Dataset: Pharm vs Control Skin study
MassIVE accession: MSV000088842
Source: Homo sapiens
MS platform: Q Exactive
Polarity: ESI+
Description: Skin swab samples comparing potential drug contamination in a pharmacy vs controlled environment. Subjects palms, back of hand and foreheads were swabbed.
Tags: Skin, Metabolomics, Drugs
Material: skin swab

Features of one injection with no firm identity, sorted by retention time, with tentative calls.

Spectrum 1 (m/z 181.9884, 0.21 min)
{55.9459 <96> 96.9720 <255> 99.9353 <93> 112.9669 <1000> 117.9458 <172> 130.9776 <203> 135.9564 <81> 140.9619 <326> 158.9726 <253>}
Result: Likely inorganic or metal-containing ion.

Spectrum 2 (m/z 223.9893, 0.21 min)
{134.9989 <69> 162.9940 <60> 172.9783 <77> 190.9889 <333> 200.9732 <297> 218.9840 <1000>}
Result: Likely metal adduct ion.

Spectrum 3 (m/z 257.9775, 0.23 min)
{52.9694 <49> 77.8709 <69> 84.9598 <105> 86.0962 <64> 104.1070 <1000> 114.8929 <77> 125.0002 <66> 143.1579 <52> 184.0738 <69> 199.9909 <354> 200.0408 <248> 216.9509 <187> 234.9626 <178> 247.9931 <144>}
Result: Likely inorganic or metal-containing ion.

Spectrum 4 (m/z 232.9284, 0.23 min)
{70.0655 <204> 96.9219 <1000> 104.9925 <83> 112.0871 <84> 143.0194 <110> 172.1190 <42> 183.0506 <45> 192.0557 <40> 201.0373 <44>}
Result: Likely inorganic or metal-containing ion. This scan alone may not settle the call.

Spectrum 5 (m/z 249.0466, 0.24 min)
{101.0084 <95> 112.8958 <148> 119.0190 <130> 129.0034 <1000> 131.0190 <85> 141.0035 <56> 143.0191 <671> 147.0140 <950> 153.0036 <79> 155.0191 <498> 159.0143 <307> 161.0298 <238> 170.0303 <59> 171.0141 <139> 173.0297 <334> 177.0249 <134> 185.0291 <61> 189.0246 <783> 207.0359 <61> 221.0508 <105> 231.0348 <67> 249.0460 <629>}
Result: Neutral losses: CO to 221.0508, C2H4O2 to 189.0246.

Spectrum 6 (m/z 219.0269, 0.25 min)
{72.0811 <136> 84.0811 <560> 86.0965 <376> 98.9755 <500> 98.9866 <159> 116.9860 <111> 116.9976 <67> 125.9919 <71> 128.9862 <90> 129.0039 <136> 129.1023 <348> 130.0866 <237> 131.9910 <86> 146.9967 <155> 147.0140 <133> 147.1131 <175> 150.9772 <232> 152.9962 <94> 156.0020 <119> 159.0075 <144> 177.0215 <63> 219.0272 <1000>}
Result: Unassigned.

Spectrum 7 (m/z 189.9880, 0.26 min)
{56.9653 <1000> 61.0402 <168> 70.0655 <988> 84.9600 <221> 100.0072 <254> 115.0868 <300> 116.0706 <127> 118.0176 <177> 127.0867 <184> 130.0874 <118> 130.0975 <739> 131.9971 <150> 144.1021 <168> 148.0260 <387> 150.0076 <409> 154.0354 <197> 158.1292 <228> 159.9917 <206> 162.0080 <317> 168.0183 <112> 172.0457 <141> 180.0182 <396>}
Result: Unknown.

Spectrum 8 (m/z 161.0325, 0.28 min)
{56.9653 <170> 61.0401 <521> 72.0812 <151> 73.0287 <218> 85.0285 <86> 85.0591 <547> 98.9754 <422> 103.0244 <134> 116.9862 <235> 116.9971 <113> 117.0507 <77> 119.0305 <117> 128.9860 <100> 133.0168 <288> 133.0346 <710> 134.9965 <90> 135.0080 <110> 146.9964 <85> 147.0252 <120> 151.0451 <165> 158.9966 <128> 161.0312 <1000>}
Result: Ion formula probably C6H6N2NaO2+. Another ion of the same compound would help confirm this. Some main peaks are unassigned, so the spectrum may be mixed.
